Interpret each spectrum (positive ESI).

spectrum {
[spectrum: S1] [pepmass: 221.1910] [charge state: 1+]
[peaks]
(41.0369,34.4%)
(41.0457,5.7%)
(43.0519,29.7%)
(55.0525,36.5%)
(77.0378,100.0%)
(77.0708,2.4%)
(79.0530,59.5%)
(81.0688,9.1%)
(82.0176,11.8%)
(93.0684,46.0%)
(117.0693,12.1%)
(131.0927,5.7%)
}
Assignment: Likely formula C15H24O ([M+H]+, ion C15H25O+). Confidence 0.86. Retention time: 4.3 min.
Annotated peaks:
- m/z 117.0693 C9H9+ (C6H16O lost)
- m/z 93.0684 C7H9+ (C8H16O lost)
- m/z 81.0688 C6H9+ (C9H16O lost)
- m/z 79.0530 C6H7+ (C9H18O lost)
- m/z 77.0378 C6H5+ (C9H20O lost)
Ranked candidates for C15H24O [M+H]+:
- 0.13 2,6-di-tert-butyl-4-methylphenol, Cc1cc(C(C)(C)C)c(O)c(C(C)(C)C)c1
- 0.05 pentadeca-8,11,13-trien-2-one, CC=CC=CCC=CCCCCCC(C)=O
- 0.82 other

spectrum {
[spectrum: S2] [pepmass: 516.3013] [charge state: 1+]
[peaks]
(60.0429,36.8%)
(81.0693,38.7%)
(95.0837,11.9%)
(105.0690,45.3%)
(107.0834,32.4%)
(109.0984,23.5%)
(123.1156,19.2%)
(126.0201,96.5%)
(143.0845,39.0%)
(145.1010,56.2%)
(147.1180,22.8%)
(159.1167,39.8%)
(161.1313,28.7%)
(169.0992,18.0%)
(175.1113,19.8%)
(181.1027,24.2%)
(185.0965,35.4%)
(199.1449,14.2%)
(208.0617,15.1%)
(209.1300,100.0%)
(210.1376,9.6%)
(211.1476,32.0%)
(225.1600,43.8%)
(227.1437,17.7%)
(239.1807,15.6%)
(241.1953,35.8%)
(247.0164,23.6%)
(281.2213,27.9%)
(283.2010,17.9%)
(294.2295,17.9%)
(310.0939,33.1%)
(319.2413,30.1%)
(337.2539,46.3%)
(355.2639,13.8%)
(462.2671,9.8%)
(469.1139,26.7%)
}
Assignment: The ion is C26H46NO7S+. Confidence 0.99. Retention time: 4.4 min.
Annotated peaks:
- m/z 355.2639 C21H39O2S+ (C5H7NO5 lost)
- m/z 337.2539 C21H37OS+ (C5H9NO6 lost)
- m/z 319.2413 C24H31+ (C2H15NO7S lost)
- m/z 310.0939 C11H20NO7S+
- m/z 239.1807 C15H27S+
- m/z 227.1437 C13H23OS+
- m/z 211.1476 C16H19+
- m/z 209.1300 C16H17+
- m/z 208.0617 C7H14NO4S+
- m/z 181.1027 C11H17S+
- m/z 175.1113 C12H15O+
- m/z 169.0992 C13H13+
- m/z 161.1313 C12H17+
- m/z 159.1167 C12H15+
- m/z 145.1010 C11H13+
- m/z 143.0845 C11H11+
- m/z 126.0201 C2H8NO3S+
- m/z 123.1156 C9H15+
- m/z 105.0690 C8H9+
- m/z 81.0693 C6H9+
Ranked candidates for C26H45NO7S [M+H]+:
- 0.10 CC(CCC(=O)NCCS(=O)(=O)O)C1CCC2C3(O)CCC4CC(O)CCC4(C)C3CC(O)C12C
- 0.04 CC(CC(=O)NCCS(=O)(=O)O)CC1CCC2C3C(O)CC4CC(O)CCC4(C)C3CC(O)C12C
- 0.04 taurohyocholic acid, CC(CCC(=O)NCCS(=O)(=O)O)C1CCC2C3C(O)C(O)C4CC(O)CCC4(C)C3CCC12C
- 0.82 other

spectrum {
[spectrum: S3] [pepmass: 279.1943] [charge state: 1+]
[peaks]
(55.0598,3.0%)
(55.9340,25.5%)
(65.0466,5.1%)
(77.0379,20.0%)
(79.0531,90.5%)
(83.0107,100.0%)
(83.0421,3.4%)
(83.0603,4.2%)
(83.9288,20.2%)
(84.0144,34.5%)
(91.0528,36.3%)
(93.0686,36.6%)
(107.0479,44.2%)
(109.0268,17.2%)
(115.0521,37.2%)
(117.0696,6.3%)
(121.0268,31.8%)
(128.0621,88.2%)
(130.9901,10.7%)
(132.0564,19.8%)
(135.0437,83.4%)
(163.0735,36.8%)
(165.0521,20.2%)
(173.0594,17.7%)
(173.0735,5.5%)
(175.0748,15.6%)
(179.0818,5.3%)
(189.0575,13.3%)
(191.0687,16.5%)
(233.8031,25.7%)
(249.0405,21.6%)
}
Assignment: By mass alone: 117.0696 C9H9+, 93.0686 C7H9+, 91.0528 C7H7+, 79.0531 C6H7+, 77.0379 C6H5+. Retention time: 4.4 min.

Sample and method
Organism or sample type: Aspergillus parvulus
MS platform: 6545 Q-TOF LC/MS
Setting: agar plate screening
Medium: malt extract autolysate agar
Strain: IBT 22039
Project: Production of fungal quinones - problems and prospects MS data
